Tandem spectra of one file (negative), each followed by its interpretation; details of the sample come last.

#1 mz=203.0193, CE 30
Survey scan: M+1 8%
* [69.033, 400] C4H5O-
* [71.013, 237] C3H3O2-
* [72.992, 39] C2HO3-
* [79.018, 34] C5H3O-
* [85.028, 66] C4H5O2-
* [87.008, 93] C3H3O3-
* [97.028, 645] C5H5O2-
* [111.008, 30] C5H3O3- loss of C2H4O4
* [115.003, 65] C4H3O4- loss of C3H4O3
* [123.008, 28]
* [129.018, 41] C5H5O4- loss of C2H2O3
* [131.045, 34]
* [141.018, 188] C6H5O4- loss of CH2O3
* [203.019, 1000] C7H7O7- precursor
Result: [M-H]- of C7H8O7; best candidate, uncertain: Daucic acid, O=C(O)C1=CC(O)C(O)C(C(=O)O)O1. It comes off at 9.1 min.
Candidates for C7H8O7 [M-H]-, with the chance of each: 0.62 Daucic acid, O=C(O)C1=CC(O)C(O)C(C(=O)O)O1; 0.04 O=C(O)CC(O)C1OC(=O)C(O)=C1O; 0.34 other

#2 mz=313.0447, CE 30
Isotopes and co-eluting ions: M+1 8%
* [78.958, 276] O3P-
* [96.968, 1000] H2O4P-
* [101.034, 41] C3H5N2O2-
* [138.979, 200] C2H4O5P-
* [313.045, 176] C8H14N2O9P- precursor
Result: [M-H]- of C8H15N2O9P; best candidate, uncertain: Phosphoribosyl-N-formylglycineamide, O=CNCC(=O)NC1OC(COP(=O)(O)O)C(O)C1O. It comes off at 9.1 min.
Candidates for C8H15N2O9P [M-H]-, with the chance of each: 0.67 Phosphoribosyl-N-formylglycineamide, O=CNCC(=O)NC1OC(COP(=O)(O)O)C(O)C1O; 0.03 O=CNCC(=O)NC1OCC(O)C(O)C1OP(=O)(O)O; 0.30 other

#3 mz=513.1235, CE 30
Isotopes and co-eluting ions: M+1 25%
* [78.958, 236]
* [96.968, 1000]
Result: Formula candidates: C15H30O17P-, score 0.24. It comes off at 9.2 min.

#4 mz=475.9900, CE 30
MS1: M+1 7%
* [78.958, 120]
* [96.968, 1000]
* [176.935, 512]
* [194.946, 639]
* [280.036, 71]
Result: Reads as inorganic or metal-containing ion. It comes off at 9.2 min.

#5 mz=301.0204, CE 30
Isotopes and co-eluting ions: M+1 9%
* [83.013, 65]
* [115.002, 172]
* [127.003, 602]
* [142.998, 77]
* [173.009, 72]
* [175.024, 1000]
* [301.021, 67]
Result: Formula candidates: C11H9O10-, score 0.84. Top candidate: [M-H]- of C11H10O10. If C11H9O10-: peaks explained: 173.009 C6H5O6-, 142.998 C5H3O5-, 127.003 C5H3O4-, 115.002 C4H3O4-, 83.013 C4H3O2-. It comes off at 9.2 min.

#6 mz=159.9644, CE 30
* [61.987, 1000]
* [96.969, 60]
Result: Probably not a sample metabolite as such: salt cluster ion, H3NO7P-. It comes off at 9.3 min.

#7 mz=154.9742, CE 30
* [78.958, 1000] O3P- metaphosphate
* [94.048, 57]
* [96.968, 150] H2O4P- dihydrogen phosphate
* [138.038, 62]
* [154.974, 94] C2H4O6P- precursor
Result: Likely 2-Phosphoglycolic Acid, O=C(O)COP(=O)(O)O (C2H5O6P, [M-H]-). The spectrum may be mixed. It comes off at 9.3 min.
Candidates for C2H5O6P [M-H]-, with the chance of each: 0.77 2-Phosphoglycolic Acid, O=C(O)COP(=O)(O)O; 0.23 other

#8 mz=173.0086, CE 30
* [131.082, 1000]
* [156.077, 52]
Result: Composition C6H5O6-; not identified further. This scan alone may not settle the call. Much of the strong signal is not assigned to this ion. The spectrum may be mixed. It comes off at 9.4 min.

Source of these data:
Organism: Arabidopsis thaliana
Mass spectrometer: Thermo Q Exactive HF hybrid Orbitrap
This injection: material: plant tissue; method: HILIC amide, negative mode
Project: Arabidopsis Nit1 knockout metabolomics
